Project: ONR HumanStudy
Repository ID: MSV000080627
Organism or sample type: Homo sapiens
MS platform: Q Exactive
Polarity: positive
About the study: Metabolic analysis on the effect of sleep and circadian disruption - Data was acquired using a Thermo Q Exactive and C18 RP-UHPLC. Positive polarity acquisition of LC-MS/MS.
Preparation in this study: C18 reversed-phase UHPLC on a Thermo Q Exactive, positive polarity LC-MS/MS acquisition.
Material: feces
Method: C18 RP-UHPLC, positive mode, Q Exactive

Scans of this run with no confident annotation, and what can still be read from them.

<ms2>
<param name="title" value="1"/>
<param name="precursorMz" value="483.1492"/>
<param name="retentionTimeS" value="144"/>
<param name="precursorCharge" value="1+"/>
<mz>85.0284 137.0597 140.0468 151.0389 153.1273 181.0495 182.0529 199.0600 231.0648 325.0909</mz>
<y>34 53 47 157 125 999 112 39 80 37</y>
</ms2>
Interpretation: Fragment formulas: 231.0648 C13H11O4+, 181.0495 C9H9O4+, 153.1273 C10H17O+, 151.0389 C8H7O3+. [M+H]+ of C22H26O12; a weak lead is 4-Hydroxy-2-methoxyphenol 1-O-(6-O-syringoyl)glucoside, COc1cc(O)ccc1OC1OC(COC(=O)c2cc(OC)c(O)c(OC)c2)C(O)C(O)C1O or something close to it. Likely class: Tannins. Estimated probability 0.51.
Ranked candidates for C22H26O12 [M+H]+: COc1cc(OC2OC(COC(=O)c3cc(OC)c(O)c(OC)c3)C(O)C(O)C2O)ccc1O, p=0.13 | 4-Hydroxy-2-methoxyphenol 1-O-(6-O-syringoyl)glucoside, COc1cc(O)ccc1OC1OC(COC(=O)c2cc(OC)c(O)c(OC)c2)C(O)C(O)C1O, p=0.07 | other, p=0.80

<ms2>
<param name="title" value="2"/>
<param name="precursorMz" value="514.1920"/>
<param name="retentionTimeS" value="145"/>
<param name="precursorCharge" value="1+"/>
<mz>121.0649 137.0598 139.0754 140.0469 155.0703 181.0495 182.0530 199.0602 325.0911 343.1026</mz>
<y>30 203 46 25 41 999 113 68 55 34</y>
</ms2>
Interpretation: [M+NH4]+ of C23H28O12; a weak lead is COc1cc(CO)ccc1OC1OC(COC(=O)c2cc(OC)c(O)c(OC)c2)C(O)C(O)C1O or something close to it. Likely class: Tannins. Estimated probability 0.58.
Ranked candidates for C23H28O12 [M+NH4]+: COc1cc(CO)ccc1OC1OC(COC(=O)c2cc(OC)c(O)c(OC)c2)C(O)C(O)C1O, p=0.58 | other, p=0.42

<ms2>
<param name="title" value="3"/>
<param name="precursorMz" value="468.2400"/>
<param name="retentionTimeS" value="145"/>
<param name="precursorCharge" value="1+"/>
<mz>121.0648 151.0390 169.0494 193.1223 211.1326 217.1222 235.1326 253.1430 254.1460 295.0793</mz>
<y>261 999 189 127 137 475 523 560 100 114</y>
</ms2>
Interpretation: Fragment formulas: 253.1430 C14H21O4+, 151.0390 C8H7O3+. Likely formula C20H34O11 ([M+NH4]+, ion C20H38NO11+). Estimated probability 0.77.

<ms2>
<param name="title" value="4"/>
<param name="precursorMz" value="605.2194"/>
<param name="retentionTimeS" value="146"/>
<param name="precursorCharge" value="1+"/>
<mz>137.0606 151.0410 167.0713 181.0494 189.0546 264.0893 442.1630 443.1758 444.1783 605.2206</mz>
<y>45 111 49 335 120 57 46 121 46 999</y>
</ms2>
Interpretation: Unknown.

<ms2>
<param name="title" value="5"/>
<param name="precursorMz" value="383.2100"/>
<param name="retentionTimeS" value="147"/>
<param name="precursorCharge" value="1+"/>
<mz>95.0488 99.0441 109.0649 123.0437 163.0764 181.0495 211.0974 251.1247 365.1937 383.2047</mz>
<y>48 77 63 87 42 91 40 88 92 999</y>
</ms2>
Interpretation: No annotation.

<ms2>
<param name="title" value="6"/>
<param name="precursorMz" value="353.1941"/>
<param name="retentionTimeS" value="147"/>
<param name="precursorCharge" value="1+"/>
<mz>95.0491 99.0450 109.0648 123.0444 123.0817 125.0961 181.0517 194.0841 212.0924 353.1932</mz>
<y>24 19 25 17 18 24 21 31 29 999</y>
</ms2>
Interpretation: Fragments with one fitting formula: 123.0817 C8H11O+, 99.0450 C5H7O2+.

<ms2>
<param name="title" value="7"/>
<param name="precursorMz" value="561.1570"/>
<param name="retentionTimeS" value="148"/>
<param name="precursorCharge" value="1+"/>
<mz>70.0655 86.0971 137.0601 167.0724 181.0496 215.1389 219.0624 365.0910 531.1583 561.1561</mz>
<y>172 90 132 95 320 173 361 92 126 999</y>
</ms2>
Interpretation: Fragments with one fitting formula: 86.0971 C5H12N+, 70.0655 C4H8N+. Possible markers: 86.0971 (leucine or isoleucine immonium), 70.0655 (proline immonium).

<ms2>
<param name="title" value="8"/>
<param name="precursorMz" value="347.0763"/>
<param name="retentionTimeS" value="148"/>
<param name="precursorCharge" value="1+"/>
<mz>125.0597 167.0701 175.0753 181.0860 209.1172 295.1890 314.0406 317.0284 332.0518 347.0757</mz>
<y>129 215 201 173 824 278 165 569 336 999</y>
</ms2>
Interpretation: Likely formula C17H14O8 ([M+H]+, ion C17H15O8+). Estimated probability 0.98.

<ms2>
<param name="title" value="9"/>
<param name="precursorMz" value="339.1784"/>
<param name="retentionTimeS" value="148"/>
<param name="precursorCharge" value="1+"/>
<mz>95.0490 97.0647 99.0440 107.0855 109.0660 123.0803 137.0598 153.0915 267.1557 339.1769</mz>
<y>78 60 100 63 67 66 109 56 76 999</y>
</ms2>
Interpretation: Ion formula probably C18H27O6+. This spectrum alone may not be enough to confirm it. Estimated probability 0.56.
Ranked candidates for C18H26O6 [M+H]+: bis(3-hydroxy-2,2-dimethylpropyl) benzene-1,4-dicarboxylate, CC(C)(CO)COC(=O)c1ccc(C(=O)OCC(C)(C)CO)cc1, p=0.10 | bis(5-hydroxypentyl) benzene-1,4-dicarboxylate, O=C(OCCCCCO)c1ccc(C(=O)OCCCCCO)cc1, p=0.06 | other, p=0.84

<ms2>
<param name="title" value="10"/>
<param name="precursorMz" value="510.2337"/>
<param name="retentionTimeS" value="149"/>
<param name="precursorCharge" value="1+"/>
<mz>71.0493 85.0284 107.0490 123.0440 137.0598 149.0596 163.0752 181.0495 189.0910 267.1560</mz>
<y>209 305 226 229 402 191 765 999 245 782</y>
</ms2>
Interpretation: Likely formula C25H32O10 ([M+NH4]+, ion C25H36NO10+). A better scan would help confirm this. Estimated probability 0.87.

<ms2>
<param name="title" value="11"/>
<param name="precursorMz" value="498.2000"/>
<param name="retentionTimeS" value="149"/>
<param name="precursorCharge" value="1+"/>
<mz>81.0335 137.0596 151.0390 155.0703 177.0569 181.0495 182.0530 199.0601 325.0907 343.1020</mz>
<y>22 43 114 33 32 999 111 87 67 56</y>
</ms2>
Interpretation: [M+NH4]+ of C23H28O11; a weak lead is COc1cc(C(=O)OCC2OC(OCCc3ccc(O)cc3)C(O)C(O)C2O)cc(OC)c1O or something close to it. Likely class: Tannins. Estimated probability 0.51.
Ranked candidates for C23H28O11 [M+NH4]+: COc1cc(C(=O)OCC2OC(Oc3cc(C)c(O)cc3C)C(O)C(O)C2O)cc(OC)c1O, p=0.07 | COc1cc(C(=O)OCC2OC(OCCc3ccc(O)cc3)C(O)C(O)C2O)cc(OC)c1O, p=0.03 | other, p=0.90

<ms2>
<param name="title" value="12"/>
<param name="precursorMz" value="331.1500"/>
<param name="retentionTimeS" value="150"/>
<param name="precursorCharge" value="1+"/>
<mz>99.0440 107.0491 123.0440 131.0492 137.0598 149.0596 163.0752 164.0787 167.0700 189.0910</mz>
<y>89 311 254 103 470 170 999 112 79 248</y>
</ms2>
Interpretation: Tentative formulas, best first: C14H23N2O7+ 0.14.

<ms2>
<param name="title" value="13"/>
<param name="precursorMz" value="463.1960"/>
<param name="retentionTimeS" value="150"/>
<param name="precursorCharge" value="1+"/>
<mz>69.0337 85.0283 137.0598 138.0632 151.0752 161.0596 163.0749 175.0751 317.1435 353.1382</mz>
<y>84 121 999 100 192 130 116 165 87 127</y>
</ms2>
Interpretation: Ion formula probably C24H31O9+. Estimated probability 0.81.

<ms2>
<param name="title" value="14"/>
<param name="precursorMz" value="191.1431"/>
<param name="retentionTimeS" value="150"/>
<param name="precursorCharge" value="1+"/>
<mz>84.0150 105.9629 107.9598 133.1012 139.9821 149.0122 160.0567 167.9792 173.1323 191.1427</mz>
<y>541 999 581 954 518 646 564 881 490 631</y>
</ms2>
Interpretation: Precursor loses H2O to 173.1323. Main product ions: 173.1323 C13H17+, 133.1012 C10H13+. Likely formula C13H18O ([M+H]+, ion C13H19O+). Some main peaks are unassigned, so the spectrum may be mixed.

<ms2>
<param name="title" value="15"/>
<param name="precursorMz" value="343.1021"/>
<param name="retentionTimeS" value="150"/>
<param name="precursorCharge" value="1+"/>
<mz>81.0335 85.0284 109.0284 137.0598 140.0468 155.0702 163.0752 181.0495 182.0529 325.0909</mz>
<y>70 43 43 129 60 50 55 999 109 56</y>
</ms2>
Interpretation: Precursor loses C6H10O5 to 181.0495. [M+H-H2O]+ of C15H20O10; a weak lead is COc1cc(C(=O)OCC2OC(O)C(O)C(O)C2O)cc(OC)c1O or something close to it. Likely class: Tannins. Estimated probability 0.52.
Ranked candidates for C15H20O10 [M+H-H2O]+: COc1cc(C(=O)OCC2OC(O)C(O)C(O)C2O)cc(OC)c1O, p=0.35 | Benzoic acid + 1O, 2MeO, O-Hex, COc1cc(C(=O)OC2OC(CO)C(O)C(O)C2O)cc(OC)c1O, p=0.05 | other, p=0.60

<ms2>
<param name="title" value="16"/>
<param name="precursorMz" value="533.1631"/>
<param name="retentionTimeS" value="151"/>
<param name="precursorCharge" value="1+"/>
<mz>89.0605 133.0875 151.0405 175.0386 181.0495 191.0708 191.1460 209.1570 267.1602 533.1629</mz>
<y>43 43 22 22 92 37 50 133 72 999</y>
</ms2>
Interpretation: Fragments with one fitting formula: 89.0605 C4H9O2+. Possible markers: 89.0605 (polyethylene glycol unit).

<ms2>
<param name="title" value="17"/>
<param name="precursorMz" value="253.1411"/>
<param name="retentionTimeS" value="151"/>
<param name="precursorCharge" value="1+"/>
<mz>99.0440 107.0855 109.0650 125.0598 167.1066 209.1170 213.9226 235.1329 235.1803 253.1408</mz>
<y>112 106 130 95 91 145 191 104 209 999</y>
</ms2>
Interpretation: Unassigned.

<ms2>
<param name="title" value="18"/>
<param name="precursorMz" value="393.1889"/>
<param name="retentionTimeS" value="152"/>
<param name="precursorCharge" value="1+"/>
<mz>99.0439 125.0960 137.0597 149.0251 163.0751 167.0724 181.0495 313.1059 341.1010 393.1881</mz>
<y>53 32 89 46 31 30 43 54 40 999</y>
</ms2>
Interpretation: Ion formula probably C21H29O7+. A better scan would help confirm this. Estimated probability 0.76.

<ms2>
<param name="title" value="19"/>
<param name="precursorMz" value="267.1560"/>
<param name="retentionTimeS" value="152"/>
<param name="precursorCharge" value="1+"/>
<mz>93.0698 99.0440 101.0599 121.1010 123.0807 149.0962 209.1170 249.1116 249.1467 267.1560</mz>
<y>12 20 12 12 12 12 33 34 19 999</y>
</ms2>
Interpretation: Precursor loses H2O to 249.1467.

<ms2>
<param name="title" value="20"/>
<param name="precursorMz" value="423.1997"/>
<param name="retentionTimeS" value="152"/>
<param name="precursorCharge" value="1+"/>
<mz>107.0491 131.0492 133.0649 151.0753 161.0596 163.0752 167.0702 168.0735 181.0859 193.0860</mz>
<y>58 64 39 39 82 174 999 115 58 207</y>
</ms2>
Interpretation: Tentatively 5,5'-Dimethoxysecoisolariciresinol, COc1cc(CC(CO)C(CO)Cc2cc(OC)c(O)c(OC)c2)cc(OC)c1O (C22H30O8, [M+H]+). Likely class: Dibenzylbutane lignans. Estimated probability 0.56.
Ranked candidates for C22H30O8 [M+H]+: 5,5'-Dimethoxysecoisolariciresinol, COc1cc(CC(CO)C(CO)Cc2cc(OC)c(O)c(OC)c2)cc(OC)c1O, p=0.56 | COc1cc(CC(O)C(O)CC(O)CCc2cc(OC)c(O)c(OC)c2)ccc1O, p=0.04 | other, p=0.40

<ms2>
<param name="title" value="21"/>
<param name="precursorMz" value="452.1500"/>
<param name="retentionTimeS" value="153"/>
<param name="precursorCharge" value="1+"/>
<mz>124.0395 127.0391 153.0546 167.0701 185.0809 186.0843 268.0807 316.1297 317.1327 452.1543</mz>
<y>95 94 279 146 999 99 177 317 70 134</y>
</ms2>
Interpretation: No annotation.

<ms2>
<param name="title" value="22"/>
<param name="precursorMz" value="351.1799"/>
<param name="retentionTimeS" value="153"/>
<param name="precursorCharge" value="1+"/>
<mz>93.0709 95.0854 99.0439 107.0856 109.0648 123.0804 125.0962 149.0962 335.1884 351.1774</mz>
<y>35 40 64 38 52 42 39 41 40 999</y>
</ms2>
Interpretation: Likely formula C17H28O6 ([M+Na]+, ion C17H28NaO6+). A better scan would help confirm this. Estimated probability 0.74.

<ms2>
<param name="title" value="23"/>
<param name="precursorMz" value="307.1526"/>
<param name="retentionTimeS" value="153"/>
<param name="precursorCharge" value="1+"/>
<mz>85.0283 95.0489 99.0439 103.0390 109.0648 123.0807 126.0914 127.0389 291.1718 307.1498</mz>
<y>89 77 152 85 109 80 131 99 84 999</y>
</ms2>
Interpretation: Likely formula C15H24O5 ([M+Na]+, ion C15H24NaO5+). Estimated probability 0.87.

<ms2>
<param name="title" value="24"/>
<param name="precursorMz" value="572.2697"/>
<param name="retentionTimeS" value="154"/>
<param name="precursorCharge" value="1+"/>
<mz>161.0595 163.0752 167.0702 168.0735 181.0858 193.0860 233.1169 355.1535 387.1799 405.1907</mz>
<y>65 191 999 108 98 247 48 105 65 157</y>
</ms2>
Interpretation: Fragments: 405.1907 C22H29O7+, 193.0860 C11H13O3+, 181.0858 C10H13O3+, 167.0702 C9H11O3+, 163.0752 C10H11O2+, 161.0595 C10H9O2+. [M+NH4]+ of C27H38O12; a weak lead is Ssioriside, COc1cc(CC(CO)C(COC2OCC(O)C(O)C2O)Cc2cc(OC)c(O)c(OC)c2)cc(OC)c1O or something close to it. Likely class: Lignan glycosides. Estimated probability 0.69.
Ranked candidates for C27H38O12 [M+NH4]+: Ssioriside, COc1cc(CC(CO)C(COC2OCC(O)C(O)C2O)Cc2cc(OC)c(O)c(OC)c2)cc(OC)c1O, p=0.69 | other, p=0.31

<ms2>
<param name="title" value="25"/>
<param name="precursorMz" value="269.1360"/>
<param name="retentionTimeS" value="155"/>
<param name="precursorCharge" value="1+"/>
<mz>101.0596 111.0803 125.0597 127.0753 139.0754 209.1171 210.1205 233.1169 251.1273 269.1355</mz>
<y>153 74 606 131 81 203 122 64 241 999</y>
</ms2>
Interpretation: Precursor loses H2O to 251.1273. Tentatively the lipid MG 9:1;O (C12H22O5, [M+Na]+). This ion alone may not settle the call. Estimated probability 0.51.

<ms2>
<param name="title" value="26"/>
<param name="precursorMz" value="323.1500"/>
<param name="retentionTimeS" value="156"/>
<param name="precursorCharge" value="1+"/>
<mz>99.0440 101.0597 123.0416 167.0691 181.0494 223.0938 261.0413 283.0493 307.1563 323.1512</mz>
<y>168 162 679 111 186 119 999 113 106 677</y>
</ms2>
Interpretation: Unknown.

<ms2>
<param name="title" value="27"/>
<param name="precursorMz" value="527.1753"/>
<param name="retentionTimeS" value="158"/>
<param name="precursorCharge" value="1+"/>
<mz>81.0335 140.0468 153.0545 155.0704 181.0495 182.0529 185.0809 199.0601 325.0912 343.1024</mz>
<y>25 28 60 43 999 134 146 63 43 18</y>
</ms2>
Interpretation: [M+H]+ of C24H30O13; a weak lead is COc1cc(C(=O)OCC2OC(Oc3cc(OC)c(OC)c(OC)c3)C(O)C(O)C2O)cc(OC)c1O or something close to it. Likely class: Tannins. Estimated probability 0.53.
Ranked candidates for C24H30O13 [M+H]+: COc1cc(C(=O)OCC2OC(Oc3cc(OC)c(OC)c(OC)c3)C(O)C(O)C2O)cc(OC)c1O, p=0.12 | COc1cc(OC)c(OC2OC(COC(=O)c3cc(OC)c(O)c(OC)c3)C(O)C(O)C2O)c(OC)c1 (in silico), p=0.04 | other, p=0.84

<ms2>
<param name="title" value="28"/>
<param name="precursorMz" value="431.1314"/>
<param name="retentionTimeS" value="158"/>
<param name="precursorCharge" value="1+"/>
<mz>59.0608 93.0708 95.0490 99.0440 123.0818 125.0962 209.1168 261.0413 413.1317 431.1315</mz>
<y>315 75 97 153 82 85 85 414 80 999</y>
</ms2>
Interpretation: Fragments with one fitting formula: 123.0818 C8H11O+, 93.0708 C7H9+, 59.0608 C2H7N2+.

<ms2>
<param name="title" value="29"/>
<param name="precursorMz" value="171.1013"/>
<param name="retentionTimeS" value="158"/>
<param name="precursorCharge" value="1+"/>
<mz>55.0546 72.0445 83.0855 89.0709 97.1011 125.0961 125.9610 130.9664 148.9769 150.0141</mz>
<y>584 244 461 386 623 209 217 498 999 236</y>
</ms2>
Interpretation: Precursor loses C2H2O3 to 97.1011. Ion formula C9H15O3+; adduct and structure open. This ion alone may not settle the call. Some main peaks are unassigned, so the spectrum may be mixed.

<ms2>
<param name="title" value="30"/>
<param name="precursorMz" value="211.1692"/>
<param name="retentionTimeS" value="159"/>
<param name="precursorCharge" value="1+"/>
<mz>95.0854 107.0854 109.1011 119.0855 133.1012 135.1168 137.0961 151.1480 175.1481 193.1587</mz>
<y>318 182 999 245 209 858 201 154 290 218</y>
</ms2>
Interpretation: Precursor loses H2O to 193.1587, 2 H2O to 175.1481, C2H4O2 to 151.1480. Likely formula C13H22O2 ([M+H]+, ion C13H23O2+). Estimated probability 0.83.

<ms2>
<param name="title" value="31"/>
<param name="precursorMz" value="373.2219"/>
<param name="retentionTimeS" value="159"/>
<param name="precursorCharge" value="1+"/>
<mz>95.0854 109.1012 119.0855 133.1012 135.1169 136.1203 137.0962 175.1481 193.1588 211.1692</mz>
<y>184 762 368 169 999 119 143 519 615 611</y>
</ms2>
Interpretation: Precursor loses C6H10O5 to 211.1692, C6H12O6 to 193.1588. Peaks explained: 193.1588 C13H21O+, 135.1169 C10H15+, 109.1012 C8H13+. Likely formula C19H32O7 ([M+H]+, ion C19H33O7+). Likely class: Fatty Acyls. Estimated probability 0.98.
Ranked candidates for C19H32O7 [M+H]+: CC1=CC(=O)CC(C)(C)C1CCC(C)OC1OC(CO)C(O)C(O)C1O, p=0.12 | other, p=0.88

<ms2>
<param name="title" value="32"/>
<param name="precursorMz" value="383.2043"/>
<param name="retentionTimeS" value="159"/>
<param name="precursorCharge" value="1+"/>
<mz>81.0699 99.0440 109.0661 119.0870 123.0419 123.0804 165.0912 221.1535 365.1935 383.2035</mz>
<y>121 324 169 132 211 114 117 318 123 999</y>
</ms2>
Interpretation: Precursor loses H2O to 365.1935, C6H10O5 to 221.1535. Fragments with one fitting formula: 109.0661 C7H9O+, 81.0699 C6H9+.

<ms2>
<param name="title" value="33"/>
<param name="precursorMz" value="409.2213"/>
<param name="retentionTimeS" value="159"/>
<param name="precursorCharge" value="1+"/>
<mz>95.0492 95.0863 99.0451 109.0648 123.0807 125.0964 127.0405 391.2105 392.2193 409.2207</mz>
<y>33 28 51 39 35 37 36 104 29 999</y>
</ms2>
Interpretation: Precursor loses H2O to 391.2105. Ion formula probably C20H34NaO7+. Estimated probability 0.63.

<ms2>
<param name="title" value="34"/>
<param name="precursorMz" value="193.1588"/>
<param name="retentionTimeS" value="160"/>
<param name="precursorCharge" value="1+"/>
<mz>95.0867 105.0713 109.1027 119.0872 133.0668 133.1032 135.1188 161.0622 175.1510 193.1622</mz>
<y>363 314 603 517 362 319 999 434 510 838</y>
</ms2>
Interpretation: Fragments with one fitting formula: 95.0867 C7H11+.
